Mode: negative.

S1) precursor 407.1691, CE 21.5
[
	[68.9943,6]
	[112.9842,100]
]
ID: The ion is C19H26F3O6-. This ion alone may not settle the call. It comes off at 1737 s.

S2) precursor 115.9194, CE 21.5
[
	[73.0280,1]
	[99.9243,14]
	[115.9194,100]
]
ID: Likely inorganic or metal-containing ion. A better scan would help confirm this. It comes off at 1733 s.

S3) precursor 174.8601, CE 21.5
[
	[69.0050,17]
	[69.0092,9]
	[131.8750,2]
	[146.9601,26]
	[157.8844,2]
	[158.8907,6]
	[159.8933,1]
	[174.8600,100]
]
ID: Likely inorganic or metal-containing ion. The spectrum may be mixed. It comes off at 1734 s.

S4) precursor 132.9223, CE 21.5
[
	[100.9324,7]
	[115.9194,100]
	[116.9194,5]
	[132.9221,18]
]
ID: Likely inorganic or metal-containing ion. A better scan would help confirm this. It comes off at 1735 s.

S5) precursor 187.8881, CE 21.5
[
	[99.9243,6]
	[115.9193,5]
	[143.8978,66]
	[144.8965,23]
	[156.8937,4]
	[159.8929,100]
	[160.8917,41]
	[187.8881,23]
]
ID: Likely inorganic or metal-containing ion. It comes off at 1735 s.

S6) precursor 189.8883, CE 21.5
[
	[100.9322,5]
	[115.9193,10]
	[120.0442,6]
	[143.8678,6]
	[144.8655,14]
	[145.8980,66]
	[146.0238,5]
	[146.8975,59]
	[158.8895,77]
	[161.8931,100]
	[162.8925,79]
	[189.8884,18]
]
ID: Likely inorganic or metal-containing ion. It comes off at 1736 s.

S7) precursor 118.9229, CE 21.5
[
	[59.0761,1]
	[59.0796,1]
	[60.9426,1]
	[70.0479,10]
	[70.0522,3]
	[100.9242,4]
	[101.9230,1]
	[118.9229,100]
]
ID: Likely inorganic or metal-containing ion. A better scan would help confirm this. It comes off at 1736 s.

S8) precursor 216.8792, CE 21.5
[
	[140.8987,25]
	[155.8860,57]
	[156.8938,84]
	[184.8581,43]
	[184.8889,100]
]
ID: Likely inorganic or metal-containing ion. It comes off at 1734 s.

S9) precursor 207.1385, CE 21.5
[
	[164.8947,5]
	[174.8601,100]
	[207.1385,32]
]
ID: Likely inorganic or metal-containing ion. The spectrum may be mixed. It comes off at 1738 s.

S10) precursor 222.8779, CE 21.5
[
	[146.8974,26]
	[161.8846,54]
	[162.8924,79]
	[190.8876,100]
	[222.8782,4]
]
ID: Likely inorganic or metal-containing ion. It comes off at 1733 s.

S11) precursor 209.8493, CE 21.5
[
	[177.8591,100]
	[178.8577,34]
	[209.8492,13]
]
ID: Likely inorganic or metal-containing ion. It comes off at 1737 s.

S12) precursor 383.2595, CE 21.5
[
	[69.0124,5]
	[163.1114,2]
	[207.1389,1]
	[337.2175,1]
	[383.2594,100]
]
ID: The ion is C25H35O3-. A better scan would help confirm this. It comes off at 1734 s.

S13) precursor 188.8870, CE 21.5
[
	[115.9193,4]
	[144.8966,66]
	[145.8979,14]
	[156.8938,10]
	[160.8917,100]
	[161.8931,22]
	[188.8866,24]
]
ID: Likely inorganic or metal-containing ion. It comes off at 1735 s.

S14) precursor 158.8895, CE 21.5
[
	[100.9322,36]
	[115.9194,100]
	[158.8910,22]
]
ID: Likely inorganic or metal-containing ion. The spectrum may be mixed. It comes off at 1736 s.

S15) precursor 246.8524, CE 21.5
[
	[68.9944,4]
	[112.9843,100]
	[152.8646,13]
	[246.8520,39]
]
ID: Likely inorganic or metal-containing ion. It comes off at 1736 s.

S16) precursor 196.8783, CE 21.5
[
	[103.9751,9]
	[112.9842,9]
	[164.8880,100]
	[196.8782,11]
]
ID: Likely inorganic or metal-containing ion. It comes off at 1735 s.

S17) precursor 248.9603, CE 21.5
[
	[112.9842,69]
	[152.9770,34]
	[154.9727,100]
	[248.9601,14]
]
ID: Likely inorganic or metal-containing ion. It comes off at 1738 s.

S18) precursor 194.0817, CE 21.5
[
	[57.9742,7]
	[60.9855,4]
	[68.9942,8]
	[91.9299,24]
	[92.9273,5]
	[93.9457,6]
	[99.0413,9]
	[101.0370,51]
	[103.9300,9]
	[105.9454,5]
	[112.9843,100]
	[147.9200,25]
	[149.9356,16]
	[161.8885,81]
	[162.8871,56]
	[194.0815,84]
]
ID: Likely inorganic or metal-containing ion. A better scan would help confirm this. The spectrum may be mixed. It comes off at 1736 s.

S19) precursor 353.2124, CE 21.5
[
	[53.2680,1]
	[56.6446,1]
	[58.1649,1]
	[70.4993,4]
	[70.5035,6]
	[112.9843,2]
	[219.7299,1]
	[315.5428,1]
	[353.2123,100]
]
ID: Best ion formula, uncertain: C23H29O3-. A better scan would help confirm this. It comes off at 1737 s.

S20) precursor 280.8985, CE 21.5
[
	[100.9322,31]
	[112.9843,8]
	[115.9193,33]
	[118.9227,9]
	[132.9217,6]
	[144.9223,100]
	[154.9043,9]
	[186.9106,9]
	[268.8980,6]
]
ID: Likely inorganic or metal-containing ion. It comes off at 1737 s.

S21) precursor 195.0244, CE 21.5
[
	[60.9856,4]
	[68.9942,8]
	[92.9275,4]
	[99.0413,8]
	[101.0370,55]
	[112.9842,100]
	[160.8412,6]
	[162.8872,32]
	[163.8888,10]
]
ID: Likely inorganic or metal-containing ion. It comes off at 1737 s.

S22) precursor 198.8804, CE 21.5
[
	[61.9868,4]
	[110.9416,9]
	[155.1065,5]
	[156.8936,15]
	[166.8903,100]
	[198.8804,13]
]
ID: Likely inorganic or metal-containing ion. It comes off at 1734 s.

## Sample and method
Organism or sample type: Solanum lycopersicum
MS platform: Thermo Q Exactive Plus Orbitrap
Study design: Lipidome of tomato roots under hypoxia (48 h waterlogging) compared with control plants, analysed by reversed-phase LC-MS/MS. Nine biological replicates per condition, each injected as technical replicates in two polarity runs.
This injection: material: roots; strain: Moneymaker; treatment: control (no waterlogging); extract: isopropanol/chloroform/methanol lipid extraction; method: C30 reversed phase, negative mode
Title: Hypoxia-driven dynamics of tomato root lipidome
